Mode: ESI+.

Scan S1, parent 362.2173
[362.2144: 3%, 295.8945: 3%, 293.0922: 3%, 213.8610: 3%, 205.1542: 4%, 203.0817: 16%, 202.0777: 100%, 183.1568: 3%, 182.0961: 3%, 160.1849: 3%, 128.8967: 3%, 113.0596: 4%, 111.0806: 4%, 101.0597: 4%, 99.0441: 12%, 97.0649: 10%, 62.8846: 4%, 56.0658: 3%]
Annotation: Ion formula probably C17H32NO7+. Another ion of the same compound would help confirm this. Much of the strong signal is not assigned to this ion. tR 9.7 min.

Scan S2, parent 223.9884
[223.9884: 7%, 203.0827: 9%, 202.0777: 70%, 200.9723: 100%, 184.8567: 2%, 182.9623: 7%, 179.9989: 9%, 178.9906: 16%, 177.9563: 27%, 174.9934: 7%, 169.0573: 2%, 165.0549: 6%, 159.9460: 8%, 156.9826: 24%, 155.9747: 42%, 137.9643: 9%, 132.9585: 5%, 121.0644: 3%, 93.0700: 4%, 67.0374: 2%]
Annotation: Reads as metal adduct ion. Confidence 0.80. tR 9.7 min.

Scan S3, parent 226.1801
[226.1801: 100% [precursor], 203.0825: 12%, 202.0777: 70%, 198.1852: 12% [C12H24NO+ (CO lost)], 184.2063: 6%, 181.1588: 10% [C12H21O+ (CH3NO lost)], 180.1745: 32% [C12H22N+ (CH2O2 lost)], 179.0210: 3%, 173.1324: 8% [C13H17+ (2 H2O + NH3 lost)], 163.1482: 19% [C12H19+ (CH5NO2 lost)], 161.9695: 5%, 124.1120: 5% [C8H14N+], 121.1013: 7% [C9H13+], 117.9797: 5%, 111.1168: 4% [C8H15+], 111.0805: 5% [C7H11O+], 107.0854: 8% [C8H11+], 100.0754: 4% [C5H10NO+], 97.1011: 10% [C7H13+], 97.0647: 4% [C6H9O+], 95.0855: 9% [C7H11+], 93.0699: 4% [C7H9+], 83.0855: 14% [C6H11+], 81.0698: 11% [C6H9+], 69.0699: 7% [C5H9+], 67.0541: 4% [C5H7+], 57.0698: 7% [C4H9+], 55.0542: 4% [C4H7+]]
Annotation: The ion is C13H24NO2+. Confidence 0.99. tR 9.7 min.

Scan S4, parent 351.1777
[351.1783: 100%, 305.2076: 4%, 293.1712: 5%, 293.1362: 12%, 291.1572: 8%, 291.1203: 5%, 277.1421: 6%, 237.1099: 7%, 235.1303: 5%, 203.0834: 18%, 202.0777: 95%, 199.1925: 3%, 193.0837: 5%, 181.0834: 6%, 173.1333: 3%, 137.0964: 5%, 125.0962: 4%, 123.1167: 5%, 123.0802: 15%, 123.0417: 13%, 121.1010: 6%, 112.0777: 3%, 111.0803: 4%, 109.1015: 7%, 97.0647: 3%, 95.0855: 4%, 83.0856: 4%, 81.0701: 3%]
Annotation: Ion formula probably C17H28NaO6+. tR 9.7 min.

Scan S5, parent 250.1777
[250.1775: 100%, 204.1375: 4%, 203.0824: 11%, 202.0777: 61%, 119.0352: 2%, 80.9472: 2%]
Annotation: The ion is C13H25NNaO2+. Another ion of the same compound would help confirm this. tR 9.7 min.

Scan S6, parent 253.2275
[253.2274: 100% [precursor], 229.8933: 4%, 210.2216: 7% [C14H28N+ (HNCO lost)], 203.0819: 5%, 202.0777: 24%, 195.1008: 3%, 193.1949: 9% [C14H25+ (CH4N2O lost)], 185.9032: 2%, 183.1497: 2% [C10H19N2O+ (C5H10 lost)], 179.0684: 2%, 175.1116: 3%, 153.0907: 2%, 144.9821: 3%, 140.1435: 2% [C9H18N+], 137.1325: 3% [C10H17+], 125.0962: 2% [C8H13O+], 123.1169: 5% [C9H15+], 123.0806: 3%, 123.0416: 3%, 121.9664: 4%, 113.0598: 2%, 109.1012: 13% [C8H13+], 97.1012: 2% [C7H13+], 95.0855: 7% [C7H11+], 83.0855: 2% [C6H11+], 81.0699: 3% [C6H9+], 73.0397: 11% [C2H5N2O+], 69.0698: 2% [C5H9+]]
Annotation: Ion formula probably C15H29N2O+. Another ion of the same compound would help confirm this. Confidence 0.59. tR 9.7 min.

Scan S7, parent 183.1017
[183.1015: 40% [precursor], 177.9567: 4%, 165.1274: 6%, 165.0910: 19% [C10H13O2+ (H2O lost)], 159.9692: 28%, 155.9747: 7%, 155.1066: 4%, 154.9902: 11%, 141.9585: 15%, 137.0962: 29% [C9H13O+ (CH2O2 lost)], 131.9742: 22%, 125.0959: 5% [C8H13O+ (C2H2O2 lost)], 123.1169: 9%, 123.0804: 100%, 121.1013: 5% [C9H13+ (CH2O3 lost)], 119.0857: 9% [C9H11+ (CH2O2 + H2O lost)], 113.9636: 48%, 113.0597: 19% [C6H9O2+ (C4H6O lost)], 109.1011: 10% [C8H13+ (C2H2O3 lost)], 109.0648: 11% [C7H9O+ (C3H6O2 lost)], 105.0334: 23% [C7H5O+ (C3H10O2 lost)], 97.9686: 5%, 95.0854: 26% [C7H11+ (C3H4O3 lost)], 83.0855: 4% [C6H11+], 81.0699: 6% [C6H9+], 71.0491: 5% [C4H7O+], 69.0697: 4%, 43.0178: 6% [C2H3O+]]
Annotation: Ion C10H15O3+, likely [M+H]+ of C10H14O3; structure open. This scan alone may not settle the call. Confidence 0.71. tR 9.7 min.

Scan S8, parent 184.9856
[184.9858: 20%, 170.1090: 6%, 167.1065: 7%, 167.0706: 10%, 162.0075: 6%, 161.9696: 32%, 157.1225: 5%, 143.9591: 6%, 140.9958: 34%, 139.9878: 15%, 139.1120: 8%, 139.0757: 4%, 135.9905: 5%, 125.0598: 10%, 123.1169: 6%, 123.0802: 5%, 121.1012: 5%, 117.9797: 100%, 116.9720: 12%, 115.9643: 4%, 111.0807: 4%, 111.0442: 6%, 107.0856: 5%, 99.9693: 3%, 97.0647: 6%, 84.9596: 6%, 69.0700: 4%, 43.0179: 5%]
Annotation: Reads as inorganic or metal-containing ion. Confidence 0.80. tR 9.7 min.

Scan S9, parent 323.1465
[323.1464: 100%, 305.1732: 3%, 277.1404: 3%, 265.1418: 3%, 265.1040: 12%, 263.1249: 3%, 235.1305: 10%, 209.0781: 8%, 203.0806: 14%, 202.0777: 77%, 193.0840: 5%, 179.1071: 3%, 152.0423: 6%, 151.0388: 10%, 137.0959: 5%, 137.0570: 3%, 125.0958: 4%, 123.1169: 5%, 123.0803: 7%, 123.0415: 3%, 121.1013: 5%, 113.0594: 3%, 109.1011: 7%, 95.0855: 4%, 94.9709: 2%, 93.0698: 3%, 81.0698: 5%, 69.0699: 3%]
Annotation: Ion formula probably C15H24NaO6+. tR 9.7 min.

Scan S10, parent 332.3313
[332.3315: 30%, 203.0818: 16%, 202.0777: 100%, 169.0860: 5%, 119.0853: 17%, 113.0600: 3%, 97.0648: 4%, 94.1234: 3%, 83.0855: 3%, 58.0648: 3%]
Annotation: The ion is C23H42N+. This scan alone may not settle the call. Much of the strong signal is not assigned to this ion. tR 9.7 min.

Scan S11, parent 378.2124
[374.9516: 3%, 210.2217: 5% [C14H28N+], 204.0667: 3%, 203.0816: 21%, 202.0777: 100%, 174.8229: 3%, 171.9080: 3%, 123.0802: 4%, 120.9487: 3%, 115.0754: 5% [C6H11O2+], 113.0597: 6% [C6H9O2+], 101.0595: 7% [C5H9O2+], 99.0440: 9% [C5H7O2+], 97.0647: 12% [C6H9O+], 95.0857: 4%, 86.0963: 9%, 85.0646: 4%, 84.8744: 4%, 72.0807: 5%, 59.0491: 5% [C3H7O+], 57.0335: 4% [C3H5O+], 55.0543: 4% [C4H7+]]
Annotation: Ion formula probably C17H32NO8+. Confidence 0.59. tR 9.7 min.
Candidates for C17H28O8 [M+NH4]+, with the chance of each: C(OCC(COCC1CO1)(COCC1CO1)COCC1CO1)C1CO1, p=0.19; other, p=0.81

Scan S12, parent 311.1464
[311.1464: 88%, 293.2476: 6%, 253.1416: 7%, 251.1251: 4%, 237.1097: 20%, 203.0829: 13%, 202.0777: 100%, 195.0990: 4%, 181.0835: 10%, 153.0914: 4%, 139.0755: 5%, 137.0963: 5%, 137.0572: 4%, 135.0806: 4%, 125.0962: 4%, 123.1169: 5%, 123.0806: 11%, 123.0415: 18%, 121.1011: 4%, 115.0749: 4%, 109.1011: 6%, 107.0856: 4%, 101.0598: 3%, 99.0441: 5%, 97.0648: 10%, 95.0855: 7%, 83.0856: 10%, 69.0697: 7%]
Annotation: Ion formula probably C14H24NaO6+. tR 9.7 min.

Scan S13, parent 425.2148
[425.2147: 29% [precursor], 417.6552: 3%, 361.7303: 3%, 295.1520: 6% [C14H24NaO5+], 293.1378: 3%, 253.1422: 4%, 251.1270: 3%, 237.1103: 8% [C11H18NaO4+], 223.0936: 5% [C10H16NaO4+], 203.0813: 15%, 202.0777: 100%, 193.0836: 4%, 182.8073: 3%, 181.0836: 6% [C8H14NaO3+], 179.1049: 4% [C9H16NaO2+], 137.0575: 7% [C6H10NaO2+], 123.0806: 5%, 123.0416: 14% [C5H8NaO2+], 113.0600: 3%, 95.0855: 3%, 57.0698: 3%, 56.0802: 2%, 53.0426: 2%]
Annotation: Ion formula probably C20H34NaO8+. This spectrum alone may not be enough to confirm it. Confidence 0.65. tR 9.7 min.

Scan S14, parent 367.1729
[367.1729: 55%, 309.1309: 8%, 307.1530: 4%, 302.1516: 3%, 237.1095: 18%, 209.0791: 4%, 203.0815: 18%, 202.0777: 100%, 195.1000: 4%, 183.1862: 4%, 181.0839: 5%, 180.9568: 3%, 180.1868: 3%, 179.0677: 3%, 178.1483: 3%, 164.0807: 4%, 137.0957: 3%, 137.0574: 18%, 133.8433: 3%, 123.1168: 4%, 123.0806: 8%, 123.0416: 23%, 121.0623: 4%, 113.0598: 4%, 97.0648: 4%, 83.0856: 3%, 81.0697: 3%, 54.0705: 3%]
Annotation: Ion C17H28NaO7+, likely [M+Na]+ of C17H28O7; structure open. tR 9.7 min.

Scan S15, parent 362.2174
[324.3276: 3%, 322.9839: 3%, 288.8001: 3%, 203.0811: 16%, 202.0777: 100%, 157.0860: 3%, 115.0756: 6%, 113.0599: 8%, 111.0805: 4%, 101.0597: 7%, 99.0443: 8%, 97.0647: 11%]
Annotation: Ion formula probably C17H32NO7+. Another ion of the same compound would help confirm this. Much of the strong signal is not assigned to this ion. tR 9.8 min.

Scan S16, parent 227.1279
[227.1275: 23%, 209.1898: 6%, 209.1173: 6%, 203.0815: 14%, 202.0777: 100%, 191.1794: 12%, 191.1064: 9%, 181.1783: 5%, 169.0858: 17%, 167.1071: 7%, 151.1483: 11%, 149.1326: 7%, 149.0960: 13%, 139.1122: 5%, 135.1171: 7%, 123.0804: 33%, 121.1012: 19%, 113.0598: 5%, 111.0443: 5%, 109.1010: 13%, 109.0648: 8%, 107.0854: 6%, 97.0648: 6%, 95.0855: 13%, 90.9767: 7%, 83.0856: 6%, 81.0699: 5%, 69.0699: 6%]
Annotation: Ion C12H19O4+, likely [M+H]+ of C12H18O4; structure open. tR 9.8 min.

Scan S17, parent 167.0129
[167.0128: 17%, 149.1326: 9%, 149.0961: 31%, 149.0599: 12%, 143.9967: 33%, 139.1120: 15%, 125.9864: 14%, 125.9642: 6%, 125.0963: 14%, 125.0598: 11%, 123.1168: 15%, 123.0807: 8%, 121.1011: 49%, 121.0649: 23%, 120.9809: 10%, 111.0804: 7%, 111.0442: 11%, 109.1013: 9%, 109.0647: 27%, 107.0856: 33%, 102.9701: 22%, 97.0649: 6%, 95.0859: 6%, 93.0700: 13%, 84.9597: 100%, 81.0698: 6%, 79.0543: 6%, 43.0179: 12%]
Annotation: Probably not a sample metabolite as such: calcium adduct ion, CaC5H7N2O2+. Confidence 0.54. tR 9.8 min.

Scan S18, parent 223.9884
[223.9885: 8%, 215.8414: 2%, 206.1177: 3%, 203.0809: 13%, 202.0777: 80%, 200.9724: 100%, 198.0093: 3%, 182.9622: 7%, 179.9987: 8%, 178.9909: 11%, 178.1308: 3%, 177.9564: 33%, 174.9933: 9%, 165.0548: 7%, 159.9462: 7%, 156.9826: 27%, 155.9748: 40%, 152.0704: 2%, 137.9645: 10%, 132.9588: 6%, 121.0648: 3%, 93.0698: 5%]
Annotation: Reads as metal adduct ion. Confidence 0.80. tR 9.8 min.

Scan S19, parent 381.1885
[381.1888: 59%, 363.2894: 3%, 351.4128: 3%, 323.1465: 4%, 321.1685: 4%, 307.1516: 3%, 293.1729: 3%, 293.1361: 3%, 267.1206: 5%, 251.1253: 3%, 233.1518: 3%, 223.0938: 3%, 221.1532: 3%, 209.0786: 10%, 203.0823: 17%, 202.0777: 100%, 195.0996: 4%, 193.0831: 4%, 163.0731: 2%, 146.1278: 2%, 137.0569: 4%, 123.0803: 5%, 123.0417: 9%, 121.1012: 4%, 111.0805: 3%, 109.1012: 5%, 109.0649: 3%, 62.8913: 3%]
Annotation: Ion C18H30NaO7+, likely [M+Na]+ of C18H30O7; structure open. tR 9.8 min.

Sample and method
Instrument: Orbitrap Exploris 480
Study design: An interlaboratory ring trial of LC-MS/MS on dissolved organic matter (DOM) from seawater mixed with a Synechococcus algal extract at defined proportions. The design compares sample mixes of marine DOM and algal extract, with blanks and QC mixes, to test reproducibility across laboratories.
Sample: method: Pos mode, MS2, Orbitrap Exploris 480, C18; run type: blank
Project: DOM Interlab Ring Trial LCMS - Lab 26
Repository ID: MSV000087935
